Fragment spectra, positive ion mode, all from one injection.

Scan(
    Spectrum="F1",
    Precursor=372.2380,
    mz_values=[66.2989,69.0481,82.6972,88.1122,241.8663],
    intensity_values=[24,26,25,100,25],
    assignment=["","","","C5H14N+",""]
)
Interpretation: Tentative composition C19H34NO6+. Estimated probability 0.53. The spectrum may be mixed. Observed at 9.1 min. Collision energy 30.

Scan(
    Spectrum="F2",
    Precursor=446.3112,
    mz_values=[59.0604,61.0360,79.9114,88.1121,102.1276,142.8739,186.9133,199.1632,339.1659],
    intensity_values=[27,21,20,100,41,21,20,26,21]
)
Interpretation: By mass alone: 102.1276 C6H16N+, 88.1121 C5H14N+, 59.0604 C2H7N2+. Ranked ion formulas (unconfirmed): C23H44NO7+ 0.14. The spectrum may be mixed. Observed at 9.1 min. Collision energy 30.

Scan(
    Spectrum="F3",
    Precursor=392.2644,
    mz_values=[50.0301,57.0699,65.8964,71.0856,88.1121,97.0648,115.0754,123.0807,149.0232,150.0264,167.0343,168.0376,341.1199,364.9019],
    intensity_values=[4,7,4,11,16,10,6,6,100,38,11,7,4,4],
    assignment=["","C4H9+","","C5H11+","C5H14N+","C6H9O+","C6H11O2+","C8H11O+","C8H5O3+","","C8H7O4+","","",""]
)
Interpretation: Tentative composition C19H38NO7+. Another ion of the same compound would help confirm this. Estimated probability 0.75. The spectrum may be mixed. Observed at 9.1 min. Collision energy 30.

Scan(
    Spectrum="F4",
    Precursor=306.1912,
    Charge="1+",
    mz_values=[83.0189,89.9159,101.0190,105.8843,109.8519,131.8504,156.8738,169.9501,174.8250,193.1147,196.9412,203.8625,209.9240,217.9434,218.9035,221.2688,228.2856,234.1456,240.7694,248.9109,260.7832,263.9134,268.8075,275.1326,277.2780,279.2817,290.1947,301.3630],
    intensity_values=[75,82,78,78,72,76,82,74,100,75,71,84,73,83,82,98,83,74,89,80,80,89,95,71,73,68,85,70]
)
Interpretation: Tentative composition C14H28NO6+. A better scan would help confirm this. Some main peaks are unassigned, so the spectrum may be mixed. Observed at 9.1 min. Collision energy 30.

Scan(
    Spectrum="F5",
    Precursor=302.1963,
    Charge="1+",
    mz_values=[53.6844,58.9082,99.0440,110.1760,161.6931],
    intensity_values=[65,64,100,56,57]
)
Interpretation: Tentative composition C15H28NO5+. A better scan would help confirm this. Some main peaks are unassigned, so the spectrum may be mixed. Observed at 9.1 min. Collision energy 30.

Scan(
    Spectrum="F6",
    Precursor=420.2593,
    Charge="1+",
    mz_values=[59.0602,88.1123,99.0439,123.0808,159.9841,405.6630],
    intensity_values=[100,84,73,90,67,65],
    assignment=["","C5H14N+","C5H7O2+","C8H11O+","",""]
)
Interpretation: Tentative composition C20H38NO8+. Another ion of the same compound would help confirm this. Estimated probability 0.64. Observed at 9.1 min. Collision energy 30.

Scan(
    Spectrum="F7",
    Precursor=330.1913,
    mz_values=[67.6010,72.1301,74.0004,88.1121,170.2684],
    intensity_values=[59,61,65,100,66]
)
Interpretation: Tentative composition C16H28NO6+. A better scan would help confirm this. Some main peaks are unassigned, so the spectrum may be mixed. The spectrum may be mixed. Observed at 9.1 min. Collision energy 30.

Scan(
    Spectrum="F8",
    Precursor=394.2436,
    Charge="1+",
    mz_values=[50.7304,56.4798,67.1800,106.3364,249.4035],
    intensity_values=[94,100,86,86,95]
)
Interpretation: Tentative composition C18H36NO8+. Another ion of the same compound would help confirm this. Some main peaks are unassigned, so the spectrum may be mixed. The spectrum may be mixed. Observed at 9.1 min. Collision energy 30.

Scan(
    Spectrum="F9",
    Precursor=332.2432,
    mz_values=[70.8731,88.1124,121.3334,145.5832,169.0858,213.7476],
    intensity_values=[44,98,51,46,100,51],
    assignment=["","C5H14N+","","","C9H13O3+",""]
)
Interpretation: Tentative composition C17H34NO5+. A better scan would help confirm this. Estimated probability 0.84. The spectrum may be mixed. Observed at 9.1 min. Collision energy 30.

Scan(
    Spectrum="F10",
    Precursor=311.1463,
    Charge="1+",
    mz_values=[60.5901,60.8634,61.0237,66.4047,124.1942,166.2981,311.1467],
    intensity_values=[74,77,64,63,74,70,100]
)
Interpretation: Tentative composition C14H24NaO6+. Another ion of the same compound would help confirm this. Some main peaks are unassigned, so the spectrum may be mixed. The spectrum may be mixed. Observed at 9.1 min. Collision energy 30.

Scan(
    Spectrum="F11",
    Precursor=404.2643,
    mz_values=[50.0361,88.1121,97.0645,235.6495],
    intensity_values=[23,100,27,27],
    assignment=["","C5H14N+","C6H9O+",""]
)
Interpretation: Tentative composition C20H38NO7+. Estimated probability 0.81. Observed at 9.1 min. Collision energy 30.

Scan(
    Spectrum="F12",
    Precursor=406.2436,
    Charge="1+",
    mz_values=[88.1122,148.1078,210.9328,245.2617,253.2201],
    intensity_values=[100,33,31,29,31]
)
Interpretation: Tentative composition C19H36NO8+. A better scan would help confirm this. Observed at 9.1 min. Collision energy 30.

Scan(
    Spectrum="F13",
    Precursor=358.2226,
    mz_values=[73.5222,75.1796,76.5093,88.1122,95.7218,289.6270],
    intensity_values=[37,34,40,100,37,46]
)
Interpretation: Tentative composition C18H32NO6+. Another ion of the same compound would help confirm this. Some main peaks are unassigned, so the spectrum may be mixed. The spectrum may be mixed. Observed at 9.1 min. Collision energy 30.

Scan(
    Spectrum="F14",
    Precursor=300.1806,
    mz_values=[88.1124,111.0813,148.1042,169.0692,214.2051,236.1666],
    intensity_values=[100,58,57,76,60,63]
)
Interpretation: Tentative composition C15H26NO5+. A better scan would help confirm this. Observed at 9.1 min. Collision energy 30.

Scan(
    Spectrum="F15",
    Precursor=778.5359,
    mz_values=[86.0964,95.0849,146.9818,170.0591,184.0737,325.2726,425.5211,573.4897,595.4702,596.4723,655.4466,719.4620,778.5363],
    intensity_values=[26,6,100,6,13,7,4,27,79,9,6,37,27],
    assignment=["C5H12N+","C7H11+","C2H5NaO4P+","C11H8NO+","","C20H37O3+","","C40H63NO+•","","","C40H64O5P+","C39H69NaO8P+ (C3H9N lost)","C42H78NNaO8P+ (precursor)"]
)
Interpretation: Tentative composition C42H78NNaO8P+. Estimated probability 0.51. Observed at 9.1 min. Collision energy 30.

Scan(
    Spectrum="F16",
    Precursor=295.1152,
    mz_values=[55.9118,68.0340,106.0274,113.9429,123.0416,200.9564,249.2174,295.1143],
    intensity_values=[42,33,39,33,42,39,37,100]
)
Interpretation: Composition C13H20NaO6+; not identified further. Another ion of the same compound would help confirm this. The spectrum may be mixed. Observed at 9.1 min. Collision energy 30.

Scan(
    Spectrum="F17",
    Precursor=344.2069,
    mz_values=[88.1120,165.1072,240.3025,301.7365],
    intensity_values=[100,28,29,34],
    assignment=["C5H14N+","","",""]
)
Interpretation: Tentative composition C17H30NO6+. Another ion of the same compound would help confirm this. Estimated probability 0.88. The spectrum may be mixed. Observed at 9.1 min. Collision energy 30.

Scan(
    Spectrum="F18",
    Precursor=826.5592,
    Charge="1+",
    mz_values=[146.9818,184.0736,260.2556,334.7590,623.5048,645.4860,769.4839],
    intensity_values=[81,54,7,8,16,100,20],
    assignment=["","C5H15NO4P+","","","C44H65NO+•","",""]
)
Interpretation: Tentative composition C45H81NO10P+. A better scan would help confirm this. Estimated probability 0.72. Observed at 9.1 min. Collision energy 30.
Candidates for C45H80NO10P [M+H]+, with the chance of each: CCCCCCCCCCCCCCCCC(=O)OCC(COP(=O)([O-])OCC[N+](C)(C)C)OC(=O)CCCC=CCC1C=CC(=O)C1C=CC(O)CCCCC: 0.08 | CCCCCCCCCCCCCCCCC(=O)OC(COC(=O)CCCC=CCC1C=CC(=O)C1C=CC(O)CCCCC)COP(=O)([O-])OCC[N+](C)(C)C: 0.04 | other: 0.88

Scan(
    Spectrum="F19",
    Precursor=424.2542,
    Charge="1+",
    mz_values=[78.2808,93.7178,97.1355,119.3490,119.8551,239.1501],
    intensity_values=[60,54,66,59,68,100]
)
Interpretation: Tentative composition C19H38NO9+. Another ion of the same compound would help confirm this. Some main peaks are unassigned, so the spectrum may be mixed. Observed at 9.1 min. Collision energy 30.

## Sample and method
Source: Caenorhabditis elegans
MS platform: Thermo Orbitrap ID-X Tribrid
Run details: method: positive mode lipidomics, C18; time: day 1 adult; medium: NGM plates with OP50, 51 mM NaCl; material: whole worms (day 1 adults); genotype: osm-8(dr170) mutant; sample source: C.Elegans tissue
Study: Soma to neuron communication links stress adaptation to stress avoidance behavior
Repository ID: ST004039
